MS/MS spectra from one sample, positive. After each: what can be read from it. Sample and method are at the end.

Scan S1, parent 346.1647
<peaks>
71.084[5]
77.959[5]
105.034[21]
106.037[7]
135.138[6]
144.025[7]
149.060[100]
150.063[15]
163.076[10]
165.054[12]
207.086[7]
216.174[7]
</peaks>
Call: Ion C19H24NO5+, likely [M+NH4]+ of C19H20O5; structure open. Estimated probability 0.88. Retention time: 518 s.
Annotated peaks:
  m/z 105.034 C7H5O+
  m/z 149.060 C9H9O2+
  m/z 163.076 C10H11O2+
  m/z 165.054 C9H9O3+
  m/z 216.174 C15H22N+
Candidates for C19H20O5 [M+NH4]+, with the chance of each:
  3-(2-benzoyloxyethoxy)propyl benzoate, O=C(OCCCOCCOC(=O)c1ccccc1)c1ccccc1: 0.12
  2-(2-benzoyloxypropoxy)ethyl benzoate, CC(COCCOC(=O)c1ccccc1)OC(=O)c1ccccc1: 0.06
  something else: 0.82

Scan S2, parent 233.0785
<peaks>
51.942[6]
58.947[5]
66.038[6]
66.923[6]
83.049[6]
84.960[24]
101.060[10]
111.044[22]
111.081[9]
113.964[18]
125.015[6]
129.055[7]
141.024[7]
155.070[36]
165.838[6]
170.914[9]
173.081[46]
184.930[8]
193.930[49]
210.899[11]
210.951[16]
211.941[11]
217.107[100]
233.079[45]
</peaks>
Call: Fragments with one fitting formula: 155.070 C8H11O3+, 129.055 C6H9O3+, 111.081 C7H11O+, 111.044 C6H7O2+, 101.060 C5H9O2+, 83.049 C5H7O+. Retention time: 526 s.

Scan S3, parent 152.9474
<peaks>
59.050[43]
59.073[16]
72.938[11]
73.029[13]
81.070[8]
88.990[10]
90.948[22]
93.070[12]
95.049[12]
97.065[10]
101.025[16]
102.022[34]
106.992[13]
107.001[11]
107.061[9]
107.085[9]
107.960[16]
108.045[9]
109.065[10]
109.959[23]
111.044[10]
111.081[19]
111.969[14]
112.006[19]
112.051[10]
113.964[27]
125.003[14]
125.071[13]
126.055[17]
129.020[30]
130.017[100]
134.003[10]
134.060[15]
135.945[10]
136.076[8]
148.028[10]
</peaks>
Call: Unassigned. Retention time: 527 s.

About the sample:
Source: Mus musculus
Mass spectrometer: Q Exactive
This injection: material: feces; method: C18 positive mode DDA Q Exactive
Data set: Maternal Infant Mouse Antibiotics
